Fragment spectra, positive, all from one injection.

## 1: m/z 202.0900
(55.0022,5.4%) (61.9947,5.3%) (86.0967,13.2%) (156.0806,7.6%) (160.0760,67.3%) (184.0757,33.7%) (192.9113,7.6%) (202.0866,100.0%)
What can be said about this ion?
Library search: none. Formula: undetermined. By mass alone: 86.0967 C5H12N+. RT 1.9 min.

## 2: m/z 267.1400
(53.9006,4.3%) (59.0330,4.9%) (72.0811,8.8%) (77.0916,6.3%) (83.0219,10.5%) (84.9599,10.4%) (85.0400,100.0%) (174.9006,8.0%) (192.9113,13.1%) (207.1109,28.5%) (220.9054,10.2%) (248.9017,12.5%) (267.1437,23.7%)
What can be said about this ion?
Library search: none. Formula: undetermined. RT 2.0 min.

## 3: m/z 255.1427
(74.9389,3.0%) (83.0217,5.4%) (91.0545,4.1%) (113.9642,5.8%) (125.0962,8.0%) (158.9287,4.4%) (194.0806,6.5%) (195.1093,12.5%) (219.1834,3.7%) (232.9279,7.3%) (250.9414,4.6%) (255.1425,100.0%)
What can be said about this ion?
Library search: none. Formula: undetermined. By mass alone: 125.0962 C8H13O+, 91.0545 C7H7+. Commonly read as 91.0545 (benzyl or tropylium), though other structures fit. RT 2.5 min.

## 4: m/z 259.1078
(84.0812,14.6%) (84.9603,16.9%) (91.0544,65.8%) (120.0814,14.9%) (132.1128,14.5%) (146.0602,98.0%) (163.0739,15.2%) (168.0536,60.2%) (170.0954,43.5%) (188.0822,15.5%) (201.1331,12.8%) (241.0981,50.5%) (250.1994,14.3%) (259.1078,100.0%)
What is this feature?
Likely formula C14H14N2O3 ([M+H]+, ion C14H15N2O3+). RT 2.5 min.
Peak assignments: 84.0812 C5H10N+ | 91.0544 C7H7+ | 120.0814 C8H10N+ | 146.0602 C9H8NO+ | 168.0536 C7H8N2O3+• | 241.0981 C14H13N2O2+ loss of H2O | 259.1078 precursor

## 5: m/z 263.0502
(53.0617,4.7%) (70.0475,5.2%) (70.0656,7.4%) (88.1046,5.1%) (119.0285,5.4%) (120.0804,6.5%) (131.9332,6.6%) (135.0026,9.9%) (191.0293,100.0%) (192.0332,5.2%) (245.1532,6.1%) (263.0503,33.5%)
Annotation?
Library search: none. Formula: undetermined. RT 2.6 min.

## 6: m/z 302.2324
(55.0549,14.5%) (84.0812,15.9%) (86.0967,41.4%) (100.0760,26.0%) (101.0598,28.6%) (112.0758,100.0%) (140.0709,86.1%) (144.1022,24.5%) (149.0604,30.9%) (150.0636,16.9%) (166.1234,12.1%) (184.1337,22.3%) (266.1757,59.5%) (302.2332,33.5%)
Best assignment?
Best ion formula, uncertain: C16H32NO4+. RT 2.6 min.
Peak assignments: 55.0549 C4H7+ | 84.0812 C5H10N+ | 86.0967 C5H12N+ | 100.0760 C5H10NO+ | 101.0598 C5H9O2+ | 112.0758 C6H10NO+ | 140.0709 C7H10NO2+ | 144.1022 C7H14NO2+ | 149.0604 C9H9O2+ | 166.1234 C10H16NO+ | 184.1337 C10H18NO2+ | 302.2332 precursor

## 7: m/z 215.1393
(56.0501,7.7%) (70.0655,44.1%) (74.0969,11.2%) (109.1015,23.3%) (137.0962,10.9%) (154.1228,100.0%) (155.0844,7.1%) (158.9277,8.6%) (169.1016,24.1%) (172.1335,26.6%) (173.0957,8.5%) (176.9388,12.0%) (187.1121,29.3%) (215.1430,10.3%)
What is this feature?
Best ion formula, uncertain: C10H19N2O3+. RT 2.6 min.
Peak assignments: 56.0501 C3H6N+ | 70.0655 C4H8N+ | 74.0969 C4H12N+ | 109.1015 C8H13+ | 137.0962 C9H13O+ loss of CH6N2O2 | 154.1228 C9H16NO+ loss of CH3NO2 | 172.1335 C9H18NO2+ loss of HNCO

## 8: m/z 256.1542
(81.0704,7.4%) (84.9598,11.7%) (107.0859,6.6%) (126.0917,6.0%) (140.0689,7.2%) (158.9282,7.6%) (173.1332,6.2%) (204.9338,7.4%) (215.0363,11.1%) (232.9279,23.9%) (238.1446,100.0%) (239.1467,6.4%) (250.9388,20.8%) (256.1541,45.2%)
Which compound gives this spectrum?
Best ion formula, uncertain: C13H22NO4+. RT 2.8 min.
Peak assignments: 81.0704 C6H9+ | 107.0859 C8H11+ | 126.0917 C7H12NO+ | 238.1446 C13H20NO3+ loss of H2O | 256.1541 precursor

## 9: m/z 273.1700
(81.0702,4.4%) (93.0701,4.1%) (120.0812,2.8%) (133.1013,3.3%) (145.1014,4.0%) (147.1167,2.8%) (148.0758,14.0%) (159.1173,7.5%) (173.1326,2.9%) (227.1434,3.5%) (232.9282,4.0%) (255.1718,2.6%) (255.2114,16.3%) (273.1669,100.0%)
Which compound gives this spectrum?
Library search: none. Formula: undetermined. By mass alone: 120.0812 C8H10N+, 93.0701 C7H9+, 81.0702 C6H9+. Commonly read as 120.0812 (phenylalanine immonium), though other structures fit. RT 2.9 min.

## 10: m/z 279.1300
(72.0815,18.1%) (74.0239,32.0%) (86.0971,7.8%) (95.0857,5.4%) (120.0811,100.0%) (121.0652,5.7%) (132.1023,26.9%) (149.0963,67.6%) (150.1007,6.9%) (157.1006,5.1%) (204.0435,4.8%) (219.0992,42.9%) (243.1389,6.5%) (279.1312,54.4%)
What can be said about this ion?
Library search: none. Formula: undetermined. By mass alone: 149.0963 C10H13O+, 132.1023 C6H14NO2+, 121.0652 C8H9O+, 120.0811 C8H10N+, 95.0857 C7H11+, 86.0971 C5H12N+, 74.0239 C2H4NO2+. Commonly read as 120.0811 (phenylalanine immonium), though other structures fit. RT 2.9 min.

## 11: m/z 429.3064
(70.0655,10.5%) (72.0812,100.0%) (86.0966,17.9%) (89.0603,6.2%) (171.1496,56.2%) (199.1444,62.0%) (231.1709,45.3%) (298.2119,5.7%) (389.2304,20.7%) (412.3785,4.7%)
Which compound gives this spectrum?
Likely formula C21H40N4O5 ([M+H]+, ion C21H41N4O5+). A better scan would help confirm this. RT 3.0 min.
Peak assignments: 70.0655 C4H8N+ | 72.0812 C4H10N+ | 86.0966 C5H12N+ | 171.1496 C9H19N2O+ | 199.1444 C10H19N2O2+ | 231.1709 C11H23N2O3+ | 298.2119 C15H28N3O3+

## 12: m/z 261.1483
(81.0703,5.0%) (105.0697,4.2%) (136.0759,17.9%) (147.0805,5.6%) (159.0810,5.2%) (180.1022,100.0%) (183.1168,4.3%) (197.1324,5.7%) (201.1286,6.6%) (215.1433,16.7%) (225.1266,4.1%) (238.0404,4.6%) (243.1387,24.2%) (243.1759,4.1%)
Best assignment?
Best ion formula, uncertain: C16H21O3+. Much of the strong signal is not assigned to this ion. RT 3.1 min.

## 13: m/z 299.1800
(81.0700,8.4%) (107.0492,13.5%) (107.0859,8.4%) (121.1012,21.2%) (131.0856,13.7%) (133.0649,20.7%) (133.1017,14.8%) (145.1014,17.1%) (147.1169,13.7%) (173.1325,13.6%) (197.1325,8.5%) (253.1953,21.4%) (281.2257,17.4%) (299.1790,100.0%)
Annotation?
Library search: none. Formula: undetermined. By mass alone: 147.1169 C11H15+, 133.1017 C10H13+, 121.1012 C9H13+, 107.0859 C8H11+, 107.0492 C7H7O+, 81.0700 C6H9+. RT 3.6 min.

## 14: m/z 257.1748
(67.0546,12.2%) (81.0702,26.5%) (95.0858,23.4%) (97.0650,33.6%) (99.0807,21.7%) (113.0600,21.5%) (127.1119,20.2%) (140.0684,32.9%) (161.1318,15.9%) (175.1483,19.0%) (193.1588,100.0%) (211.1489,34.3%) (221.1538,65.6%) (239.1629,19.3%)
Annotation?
Likely formula C14H24O4 ([M+H]+, ion C14H25O4+). RT 3.7 min.
Peak assignments: 67.0546 C5H7+ | 81.0702 C6H9+ | 95.0858 C7H11+ | 97.0650 C6H9O+ | 99.0807 C6H11O+ | 113.0600 C6H9O2+ | 127.1119 C8H15O+ | 161.1318 C12H17+ loss of C2H8O4 | 175.1483 C13H19+ loss of CH6O4 | 193.1588 C13H21O+ loss of CH2O2 + H2O | 221.1538 C14H21O2+ loss of 2 H2O

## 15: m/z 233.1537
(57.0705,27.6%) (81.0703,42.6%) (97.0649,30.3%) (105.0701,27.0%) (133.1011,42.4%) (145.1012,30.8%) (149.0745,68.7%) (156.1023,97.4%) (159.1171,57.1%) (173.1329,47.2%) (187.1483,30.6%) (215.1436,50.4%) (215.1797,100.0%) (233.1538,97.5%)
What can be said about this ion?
Composition C15H21O2+; not identified further. RT 3.8 min.
Peak assignments: 57.0705 C4H9+ | 81.0703 C6H9+ | 97.0649 C6H9O+ | 105.0701 C8H9+ | 133.1011 C10H13+ | 145.1012 C11H13+ loss of C4H8O2 | 159.1171 C12H15+ loss of C3H6O2 | 173.1329 C13H17+ loss of C2H4O2 | 187.1483 C14H19+ loss of CH2O2 | 215.1436 C15H19O+ loss of H2O | 233.1538 precursor

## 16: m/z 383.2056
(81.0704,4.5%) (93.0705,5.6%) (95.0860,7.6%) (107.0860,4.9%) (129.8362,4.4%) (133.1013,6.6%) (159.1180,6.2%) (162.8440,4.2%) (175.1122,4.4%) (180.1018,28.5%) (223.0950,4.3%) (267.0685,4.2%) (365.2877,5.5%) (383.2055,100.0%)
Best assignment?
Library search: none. Ranked ion formulas (unconfirmed): C14H32N4O6P+ 0.17. By mass alone: 133.1013 C10H13+, 107.0860 C8H11+, 95.0860 C7H11+, 93.0705 C7H9+, 81.0704 C6H9+. RT 3.9 min.

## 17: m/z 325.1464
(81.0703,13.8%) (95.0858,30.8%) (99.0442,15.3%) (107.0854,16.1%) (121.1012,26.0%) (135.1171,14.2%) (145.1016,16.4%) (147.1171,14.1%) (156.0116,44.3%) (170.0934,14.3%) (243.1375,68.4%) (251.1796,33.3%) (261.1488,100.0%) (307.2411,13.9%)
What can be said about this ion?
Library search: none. Formula: undetermined. By mass alone: 147.1171 C11H15+, 145.1016 C11H13+, 135.1171 C10H15+, 121.1012 C9H13+, 107.0854 C8H11+, 99.0442 C5H7O2+, 95.0858 C7H11+, 81.0703 C6H9+. RT 4.1 min.

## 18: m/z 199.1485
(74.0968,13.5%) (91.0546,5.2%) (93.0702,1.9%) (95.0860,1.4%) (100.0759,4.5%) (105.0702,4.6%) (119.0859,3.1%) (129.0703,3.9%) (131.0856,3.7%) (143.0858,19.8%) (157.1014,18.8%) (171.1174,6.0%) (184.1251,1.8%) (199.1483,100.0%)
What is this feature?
Best ion formula, uncertain: C15H19+. RT 4.5 min.
Peak assignments: 91.0546 C7H7+ | 93.0702 C7H9+ | 95.0860 C7H11+ | 105.0702 C8H9+ loss of C7H10 | 119.0859 C9H11+ loss of C6H8 | 129.0703 C10H9+ loss of C5H10 | 131.0856 C10H11+ loss of C5H8 | 143.0858 C11H11+ loss of C4H8 | 157.1014 C12H13+ loss of C3H6 | 171.1174 C13H15+ loss of C2H4 | 199.1483 precursor

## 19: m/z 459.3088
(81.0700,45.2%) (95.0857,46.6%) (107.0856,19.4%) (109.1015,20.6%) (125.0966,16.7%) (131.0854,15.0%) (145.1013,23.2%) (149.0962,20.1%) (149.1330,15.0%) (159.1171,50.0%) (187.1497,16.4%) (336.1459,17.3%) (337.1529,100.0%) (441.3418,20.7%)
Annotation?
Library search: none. Formula: undetermined. By mass alone: 159.1171 C12H15+, 149.1330 C11H17+, 149.0962 C10H13O+, 145.1013 C11H13+, 131.0854 C10H11+, 125.0966 C8H13O+, 109.1015 C8H13+, 107.0856 C8H11+, 95.0857 C7H11+, 81.0700 C6H9+. RT 4.7 min.

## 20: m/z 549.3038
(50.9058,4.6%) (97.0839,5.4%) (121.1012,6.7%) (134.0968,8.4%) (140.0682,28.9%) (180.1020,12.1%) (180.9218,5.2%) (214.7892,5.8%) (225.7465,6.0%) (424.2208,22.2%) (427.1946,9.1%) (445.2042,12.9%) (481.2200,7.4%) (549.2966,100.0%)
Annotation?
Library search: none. Formula: undetermined. By mass alone: 134.0968 C9H12N+, 121.1012 C9H13+. RT 4.7 min.

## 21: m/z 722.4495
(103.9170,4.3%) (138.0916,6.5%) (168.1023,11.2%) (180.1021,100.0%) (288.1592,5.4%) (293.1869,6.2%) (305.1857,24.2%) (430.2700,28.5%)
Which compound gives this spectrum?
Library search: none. Formula: undetermined. By mass alone: 168.1023 C9H14NO2+, 138.0916 C8H12NO+. RT 5.0 min.

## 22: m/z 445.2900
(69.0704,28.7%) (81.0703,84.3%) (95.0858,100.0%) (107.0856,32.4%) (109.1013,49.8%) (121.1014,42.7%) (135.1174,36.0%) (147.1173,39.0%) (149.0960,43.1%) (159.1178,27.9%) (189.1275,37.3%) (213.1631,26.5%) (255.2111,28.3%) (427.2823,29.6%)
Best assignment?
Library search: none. Ranked ion formulas (unconfirmed): C22H41N2O7+ 0.69. Top candidate: [M+H]+ of C22H40N2O7. If C22H41N2O7+: main product ions: 427.2823 C22H39N2O6+, 255.2111 C19H27+, 213.1631 C16H21+, 189.1275 C13H17O+, 159.1178 C12H15+, 149.0960 C10H13O+, 147.1173 C11H15+, 135.1174 C10H15+, 121.1014 C9H13+, 109.1013 C8H13+, 107.0856 C8H11+, 95.0858 C7H11+, 81.0703 C6H9+, 69.0704 C5H9+. RT 5.3 min.

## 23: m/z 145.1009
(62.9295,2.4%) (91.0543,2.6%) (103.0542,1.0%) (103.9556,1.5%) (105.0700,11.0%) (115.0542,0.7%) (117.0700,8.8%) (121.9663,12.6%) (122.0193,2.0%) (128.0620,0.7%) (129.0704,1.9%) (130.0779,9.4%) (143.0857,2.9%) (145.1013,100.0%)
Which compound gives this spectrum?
Composition C11H13+; not identified further. RT 5.4 min.
Peak assignments: 91.0543 C7H7+ loss of C4H6 | 103.0542 C8H7+ loss of C3H6 | 105.0700 C8H9+ loss of C3H4 | 115.0542 C9H7+ loss of C2H6 | 117.0700 C9H9+ loss of C2H4 | 129.0704 C10H9+ loss of CH4 | 130.0779 C10H10+• | 145.1013 precursor

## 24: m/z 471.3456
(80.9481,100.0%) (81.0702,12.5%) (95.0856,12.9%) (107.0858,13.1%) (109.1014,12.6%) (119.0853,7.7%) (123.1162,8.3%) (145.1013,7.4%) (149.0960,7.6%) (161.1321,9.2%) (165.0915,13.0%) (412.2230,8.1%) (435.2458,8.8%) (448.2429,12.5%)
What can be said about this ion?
Best ion formula, uncertain: C30H47O4+. A better scan would help confirm this. RT 5.6 min.

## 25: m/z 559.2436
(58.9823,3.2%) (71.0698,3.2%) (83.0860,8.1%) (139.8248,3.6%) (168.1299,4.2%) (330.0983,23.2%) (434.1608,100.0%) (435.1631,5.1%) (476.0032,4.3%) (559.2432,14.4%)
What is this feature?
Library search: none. Ranked ion formulas (unconfirmed): C32H35N2O7+ 0.21. By mass alone: 83.0860 C6H11+. RT 5.6 min.

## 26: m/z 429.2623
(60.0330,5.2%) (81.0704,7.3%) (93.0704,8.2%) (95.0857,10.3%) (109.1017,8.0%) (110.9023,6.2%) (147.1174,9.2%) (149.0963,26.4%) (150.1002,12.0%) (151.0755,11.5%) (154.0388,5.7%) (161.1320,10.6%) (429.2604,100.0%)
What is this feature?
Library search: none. Formula: undetermined. By mass alone: 149.0963 C10H13O+, 147.1174 C11H15+, 109.1017 C8H13+, 95.0857 C7H11+, 93.0704 C7H9+, 81.0704 C6H9+. RT 5.7 min.

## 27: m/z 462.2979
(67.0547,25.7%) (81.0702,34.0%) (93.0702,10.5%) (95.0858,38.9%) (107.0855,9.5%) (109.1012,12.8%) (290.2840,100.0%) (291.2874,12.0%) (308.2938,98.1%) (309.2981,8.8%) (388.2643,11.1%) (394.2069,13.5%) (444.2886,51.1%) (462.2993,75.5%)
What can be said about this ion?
Probably LPE O-18:3, C23H44NO6P, as [M+H]+. RT 6.1 min.
Peak assignments: 67.0547 C5H7+ | 81.0702 C6H9+ | 93.0702 C7H9+ | 95.0858 C7H11+ | 107.0855 C8H11+ | 109.1012 C8H13+ | 290.2840 C20H36N+ | 444.2886 C23H43NO5P+ loss of H2O | 462.2993 precursor

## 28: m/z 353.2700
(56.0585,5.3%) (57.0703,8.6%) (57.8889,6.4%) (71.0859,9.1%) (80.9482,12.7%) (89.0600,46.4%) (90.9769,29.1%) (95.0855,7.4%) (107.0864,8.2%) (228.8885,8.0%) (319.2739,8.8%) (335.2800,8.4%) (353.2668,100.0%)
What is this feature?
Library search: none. Formula: undetermined. By mass alone: 95.0855 C7H11+, 89.0600 C4H9O2+, 71.0859 C5H11+, 57.0703 C4H9+. Commonly read as 89.0600 (polyethylene glycol unit), though other structures fit. RT 6.3 min.

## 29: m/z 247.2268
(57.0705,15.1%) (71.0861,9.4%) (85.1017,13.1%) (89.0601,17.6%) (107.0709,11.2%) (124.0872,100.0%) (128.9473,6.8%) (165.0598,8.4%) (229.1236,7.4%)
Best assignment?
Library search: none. Formula: undetermined. By mass alone: 107.0709 C4H11O3+, 89.0601 C4H9O2+, 85.1017 C6H13+, 71.0861 C5H11+, 57.0705 C4H9+. Commonly read as 89.0601 (polyethylene glycol unit), though other structures fit. RT 6.3 min.

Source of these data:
Organism: Rattus norvegicus
Acquired on: Q Exactive
Study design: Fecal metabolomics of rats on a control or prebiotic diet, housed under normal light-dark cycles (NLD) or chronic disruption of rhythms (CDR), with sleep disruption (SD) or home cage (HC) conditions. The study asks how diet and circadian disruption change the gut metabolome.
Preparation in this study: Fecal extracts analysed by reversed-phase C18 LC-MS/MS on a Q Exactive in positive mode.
Setting: chronic disruption of rhythms
Material: feces
Treatment: prebiotic diet
Project: ONR Primary - Rat - fecal
Accession: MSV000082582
